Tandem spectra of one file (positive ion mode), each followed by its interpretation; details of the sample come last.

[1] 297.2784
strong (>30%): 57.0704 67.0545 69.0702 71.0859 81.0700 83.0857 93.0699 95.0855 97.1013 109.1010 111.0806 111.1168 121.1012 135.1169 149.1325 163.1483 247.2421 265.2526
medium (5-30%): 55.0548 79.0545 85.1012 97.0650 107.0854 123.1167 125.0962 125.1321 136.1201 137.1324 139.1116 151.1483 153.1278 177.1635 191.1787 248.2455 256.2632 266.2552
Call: Tentatively the lipid FA 18:1 methyl ester (C19H36O2, [M+H]+). Retention 341 s.
Annotated peaks: m/z 55.0548 C4H7+; m/z 57.0704 C4H9+; m/z 67.0545 C5H7+; m/z 69.0702 C5H9+; m/z 71.0859 C5H11+; m/z 79.0545 C6H7+; m/z 81.0700 C6H9+; m/z 83.0857 C6H11+; m/z 85.1012 C6H13+; m/z 93.0699 C7H9+; m/z 95.0855 C7H11+; m/z 97.0650 C6H9O+; m/z 97.1013 C7H13+; m/z 107.0854 C8H11+; m/z 109.1010 C8H13+; m/z 111.0806 C7H11O+; m/z 111.1168 C8H15+; m/z 121.1012 C9H13+; m/z 123.1167 C9H15+; m/z 125.0962 C8H13O+; m/z 125.1321 C9H17+; m/z 135.1169 C10H15+; m/z 137.1324 C10H17+; m/z 139.1116 C9H15O+; m/z 149.1325 C11H17+; m/z 151.1483 C11H19+; m/z 153.1278 C10H17O+; m/z 163.1483 C12H19+; m/z 247.2421 C18H31+ (loss of CH6O2); m/z 265.2526 C18H33O+ (loss of CH4O)

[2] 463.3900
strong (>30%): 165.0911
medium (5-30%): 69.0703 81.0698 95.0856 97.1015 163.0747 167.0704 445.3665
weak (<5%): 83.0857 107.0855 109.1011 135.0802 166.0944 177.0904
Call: Tentative formulas, best first: C28H51N2O3+ (87% of fragment height). By mass alone: 97.1015 C7H13+, 95.0856 C7H11+, 81.0698 C6H9+, 69.0703 C5H9+. Retention 351 s.

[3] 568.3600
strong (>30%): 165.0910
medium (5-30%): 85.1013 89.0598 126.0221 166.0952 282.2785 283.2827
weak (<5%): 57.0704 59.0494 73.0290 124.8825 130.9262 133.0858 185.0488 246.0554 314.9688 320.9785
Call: By mass alone: 89.0598 C4H9O2+, 85.1013 C6H13+. Commonly read as 89.0598 (polyethylene glycol unit), though other structures fit. Retention 372 s.

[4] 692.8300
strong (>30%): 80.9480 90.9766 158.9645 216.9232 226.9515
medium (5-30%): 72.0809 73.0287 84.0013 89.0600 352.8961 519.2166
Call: Reads as inorganic or metal-containing ion. Retention 463 s.

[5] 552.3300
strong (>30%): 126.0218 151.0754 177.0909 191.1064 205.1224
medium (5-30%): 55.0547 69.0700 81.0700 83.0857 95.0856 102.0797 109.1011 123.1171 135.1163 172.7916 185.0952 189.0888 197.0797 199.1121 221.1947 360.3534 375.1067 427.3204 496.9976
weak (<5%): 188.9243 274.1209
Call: Tentative formulas, best first: C26H51NO9P+ (91% of fragment height). By mass alone: 135.1163 C10H15+, 123.1171 C9H15+, 109.1011 C8H13+, 95.0856 C7H11+, 83.0857 C6H11+, 81.0700 C6H9+, 69.0700 C5H9+, 55.0547 C4H7+. Retention 346 s.

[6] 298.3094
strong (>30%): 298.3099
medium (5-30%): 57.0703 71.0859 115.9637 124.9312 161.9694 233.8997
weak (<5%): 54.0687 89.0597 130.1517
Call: Best ion formula, uncertain: C19H40NO+. Retention 360 s.

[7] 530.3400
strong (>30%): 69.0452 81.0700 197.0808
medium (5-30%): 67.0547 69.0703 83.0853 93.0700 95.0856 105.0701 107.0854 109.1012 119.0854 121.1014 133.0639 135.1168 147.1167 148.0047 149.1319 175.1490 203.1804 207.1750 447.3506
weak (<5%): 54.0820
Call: Tentative formulas, best first: C30H48N3O3S+ (93% of fragment height). By mass alone: 147.1167 C11H15+, 135.1168 C10H15+, 121.1014 C9H13+, 119.0854 C9H11+, 109.1012 C8H13+, 107.0854 C8H11+, 105.0701 C8H9+, 95.0856 C7H11+, 93.0700 C7H9+, 83.0853 C6H11+, 81.0700 C6H9+, 69.0703 C5H9+, 69.0452 C3H5N2+, 67.0547 C5H7+. Retention 339 s.

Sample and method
Species: Mus musculus
Acquired on: Q Exactive
Preparation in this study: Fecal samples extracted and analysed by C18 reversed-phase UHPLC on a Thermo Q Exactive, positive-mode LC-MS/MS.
Time: before sleep disruption
Strain: C57BL/6N
Latitude and longitude as deposited: 42.06 N, 87.67 W
Medium: high-fat diet
Material: feces
Treatment: sleep disruption
Method: C18 RP UHPLC, Q Exactive, positive mode
Data set: ONR MouseStudy
Tags: Sleep Disruption
MassIVE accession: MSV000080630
